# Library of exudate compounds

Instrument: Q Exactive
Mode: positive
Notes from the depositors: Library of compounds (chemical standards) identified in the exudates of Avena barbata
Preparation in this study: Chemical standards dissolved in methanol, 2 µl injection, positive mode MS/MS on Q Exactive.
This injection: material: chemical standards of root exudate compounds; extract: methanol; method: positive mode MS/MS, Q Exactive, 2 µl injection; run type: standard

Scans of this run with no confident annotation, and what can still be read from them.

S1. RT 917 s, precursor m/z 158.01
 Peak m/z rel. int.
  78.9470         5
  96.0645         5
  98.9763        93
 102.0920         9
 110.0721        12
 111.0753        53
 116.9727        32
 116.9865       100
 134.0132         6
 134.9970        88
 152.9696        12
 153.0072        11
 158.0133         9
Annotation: Reads as inorganic or metal-containing ion.

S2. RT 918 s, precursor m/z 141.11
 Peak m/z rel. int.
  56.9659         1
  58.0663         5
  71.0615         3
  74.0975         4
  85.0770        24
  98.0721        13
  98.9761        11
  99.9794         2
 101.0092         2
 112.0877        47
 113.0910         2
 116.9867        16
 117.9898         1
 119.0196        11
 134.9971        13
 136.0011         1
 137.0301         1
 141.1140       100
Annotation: No formula scored well. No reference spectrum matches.

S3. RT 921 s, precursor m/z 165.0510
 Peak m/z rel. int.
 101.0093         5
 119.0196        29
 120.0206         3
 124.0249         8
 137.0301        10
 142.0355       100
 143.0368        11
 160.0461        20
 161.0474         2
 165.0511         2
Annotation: Likely magnesium adduct ion: MgC6H9N2O2+.

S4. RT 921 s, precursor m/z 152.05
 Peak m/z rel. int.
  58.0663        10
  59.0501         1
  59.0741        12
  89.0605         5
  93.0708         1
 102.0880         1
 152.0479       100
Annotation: By mass alone: 89.0605 C4H9O2+. No formula scored well. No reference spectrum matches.

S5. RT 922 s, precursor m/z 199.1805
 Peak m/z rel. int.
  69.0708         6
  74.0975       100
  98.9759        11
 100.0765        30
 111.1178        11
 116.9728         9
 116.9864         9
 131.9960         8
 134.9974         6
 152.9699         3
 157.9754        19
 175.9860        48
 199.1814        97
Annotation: By mass alone: 111.1178 C8H15+, 100.0765 C5H10NO+, 69.0708 C5H9+. No formula scored well. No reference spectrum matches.

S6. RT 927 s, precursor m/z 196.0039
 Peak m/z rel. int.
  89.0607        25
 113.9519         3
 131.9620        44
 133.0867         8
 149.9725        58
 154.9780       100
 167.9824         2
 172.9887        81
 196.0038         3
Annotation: Reads as inorganic or metal-containing ion.

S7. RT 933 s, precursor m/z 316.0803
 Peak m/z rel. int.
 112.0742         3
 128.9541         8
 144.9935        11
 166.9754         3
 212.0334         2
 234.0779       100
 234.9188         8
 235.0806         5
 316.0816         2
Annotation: No formula scored well. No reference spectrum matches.

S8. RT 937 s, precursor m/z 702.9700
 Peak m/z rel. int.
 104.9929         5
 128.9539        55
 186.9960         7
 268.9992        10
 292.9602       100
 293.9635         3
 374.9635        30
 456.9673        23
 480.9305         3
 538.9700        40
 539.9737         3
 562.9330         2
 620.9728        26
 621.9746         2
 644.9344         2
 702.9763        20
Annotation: Likely salt cluster ion: C12H20N2O19Na9+.

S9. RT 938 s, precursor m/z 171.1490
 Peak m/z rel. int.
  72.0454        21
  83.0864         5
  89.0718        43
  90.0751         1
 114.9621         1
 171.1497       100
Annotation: By mass alone: 89.0718 C3H9N2O+, 83.0864 C6H11+, 72.0454 C3H6NO+. No formula scored well. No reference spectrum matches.

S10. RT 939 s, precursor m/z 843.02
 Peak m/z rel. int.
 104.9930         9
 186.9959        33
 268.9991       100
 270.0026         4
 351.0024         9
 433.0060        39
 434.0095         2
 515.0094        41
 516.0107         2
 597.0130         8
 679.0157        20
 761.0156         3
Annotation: Likely salt cluster ion: C20H30O20Na11+.

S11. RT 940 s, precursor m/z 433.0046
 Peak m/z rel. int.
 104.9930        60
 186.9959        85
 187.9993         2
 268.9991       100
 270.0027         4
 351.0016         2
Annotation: Likely salt cluster ion: C10H15O10Na6+.

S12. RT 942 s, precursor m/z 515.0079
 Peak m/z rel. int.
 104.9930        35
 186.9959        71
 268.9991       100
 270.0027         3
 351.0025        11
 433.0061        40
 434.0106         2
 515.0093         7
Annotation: Likely salt cluster ion: C12H18O12Na7+.

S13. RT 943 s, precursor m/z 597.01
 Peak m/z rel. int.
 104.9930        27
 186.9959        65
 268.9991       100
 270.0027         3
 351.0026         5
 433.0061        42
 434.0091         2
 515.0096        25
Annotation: Likely salt cluster ion: C14H21O14Na8+.

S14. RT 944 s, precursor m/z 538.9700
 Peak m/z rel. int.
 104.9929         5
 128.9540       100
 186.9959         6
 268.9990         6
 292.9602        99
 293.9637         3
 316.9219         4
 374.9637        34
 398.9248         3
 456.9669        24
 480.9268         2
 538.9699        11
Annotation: Reads as inorganic or metal-containing ion.

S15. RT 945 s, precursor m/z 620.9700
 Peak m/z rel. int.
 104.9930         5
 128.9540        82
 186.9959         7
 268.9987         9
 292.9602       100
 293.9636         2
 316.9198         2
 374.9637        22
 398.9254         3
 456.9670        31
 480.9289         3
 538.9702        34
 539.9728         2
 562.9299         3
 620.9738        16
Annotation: Reads as inorganic or metal-containing ion.
